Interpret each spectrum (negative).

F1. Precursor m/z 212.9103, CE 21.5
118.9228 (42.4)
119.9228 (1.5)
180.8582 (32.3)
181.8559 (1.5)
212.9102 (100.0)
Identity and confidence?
Reads as inorganic or metal-containing ion. Estimated probability 0.80. Eluted at 1922 s.

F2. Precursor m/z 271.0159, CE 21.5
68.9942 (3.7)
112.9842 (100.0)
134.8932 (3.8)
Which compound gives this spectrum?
Reads as inorganic or metal-containing ion. Estimated probability 0.80. Eluted at 1922 s.

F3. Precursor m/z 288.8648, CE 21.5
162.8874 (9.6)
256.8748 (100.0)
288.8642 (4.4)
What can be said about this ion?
Reads as inorganic or metal-containing ion. This scan alone may not settle the call. Estimated probability 0.78. Eluted at 1923 s.

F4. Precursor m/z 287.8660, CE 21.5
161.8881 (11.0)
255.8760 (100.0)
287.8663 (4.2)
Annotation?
Reads as inorganic or metal-containing ion. This scan alone may not settle the call. Estimated probability 0.78. Eluted at 1924 s.

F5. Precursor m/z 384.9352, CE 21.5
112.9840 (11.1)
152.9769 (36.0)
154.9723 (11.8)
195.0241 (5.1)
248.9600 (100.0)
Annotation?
Reads as inorganic or metal-containing ion. Estimated probability 0.80. Eluted at 1924 s.

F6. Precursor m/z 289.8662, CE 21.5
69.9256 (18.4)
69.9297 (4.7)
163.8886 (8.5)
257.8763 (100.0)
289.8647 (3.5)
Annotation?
Reads as inorganic or metal-containing ion. This scan alone may not settle the call. Estimated probability 0.78. Eluted at 1924 s.

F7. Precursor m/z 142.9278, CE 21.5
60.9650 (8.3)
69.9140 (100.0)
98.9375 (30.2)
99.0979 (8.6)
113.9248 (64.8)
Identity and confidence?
Reads as inorganic or metal-containing ion. Estimated probability 0.80. Eluted at 1924 s.

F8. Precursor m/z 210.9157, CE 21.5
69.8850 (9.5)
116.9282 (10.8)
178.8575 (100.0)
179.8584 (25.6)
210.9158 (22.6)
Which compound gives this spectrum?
Reads as inorganic or metal-containing ion. Estimated probability 0.80. The spectrum may be mixed. Eluted at 1924 s.

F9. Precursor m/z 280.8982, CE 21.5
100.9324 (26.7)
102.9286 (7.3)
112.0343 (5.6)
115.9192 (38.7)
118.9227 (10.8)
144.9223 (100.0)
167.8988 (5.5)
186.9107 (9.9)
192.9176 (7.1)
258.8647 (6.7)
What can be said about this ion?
Reads as inorganic or metal-containing ion. Estimated probability 0.80. Eluted at 1924 s.

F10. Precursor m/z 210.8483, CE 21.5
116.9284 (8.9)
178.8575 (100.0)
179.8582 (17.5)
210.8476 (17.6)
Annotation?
Reads as inorganic or metal-containing ion. Estimated probability 0.80. Eluted at 1925 s.

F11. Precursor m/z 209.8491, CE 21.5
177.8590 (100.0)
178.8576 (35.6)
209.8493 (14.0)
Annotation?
Reads as inorganic or metal-containing ion. Estimated probability 0.80. Eluted at 1925 s.

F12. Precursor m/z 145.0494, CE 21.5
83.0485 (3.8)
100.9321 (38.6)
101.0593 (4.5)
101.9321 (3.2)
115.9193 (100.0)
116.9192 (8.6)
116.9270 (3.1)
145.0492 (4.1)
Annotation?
Reads as inorganic or metal-containing ion. Estimated probability 0.80. The spectrum may be mixed. Eluted at 1926 s.

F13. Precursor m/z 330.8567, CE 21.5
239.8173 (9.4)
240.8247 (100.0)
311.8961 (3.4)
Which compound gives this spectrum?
Reads as inorganic or metal-containing ion. This scan alone may not settle the call. Estimated probability 0.78. Eluted at 1926 s.

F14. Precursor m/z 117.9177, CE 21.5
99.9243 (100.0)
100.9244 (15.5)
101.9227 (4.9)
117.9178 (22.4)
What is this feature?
Reads as inorganic or metal-containing ion. This scan alone may not settle the call. Estimated probability 0.78. The spectrum may be mixed. Eluted at 1926 s.

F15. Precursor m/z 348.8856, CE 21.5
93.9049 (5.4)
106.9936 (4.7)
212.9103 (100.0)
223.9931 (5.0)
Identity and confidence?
Reads as inorganic or metal-containing ion. Estimated probability 0.65. Eluted at 1926 s.

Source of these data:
Organism: Solanum lycopersicum
Mass spectrometer: Thermo Q Exactive Plus Orbitrap
Preparation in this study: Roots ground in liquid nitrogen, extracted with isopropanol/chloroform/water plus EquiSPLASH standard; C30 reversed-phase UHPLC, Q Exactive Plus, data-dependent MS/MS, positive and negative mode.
Sample: treatment: hypoxia (48 h waterlogging); material: roots; method: C30 reversed phase, negative mode; strain: Moneymaker; extract: isopropanol/chloroform/methanol lipid extraction
Study: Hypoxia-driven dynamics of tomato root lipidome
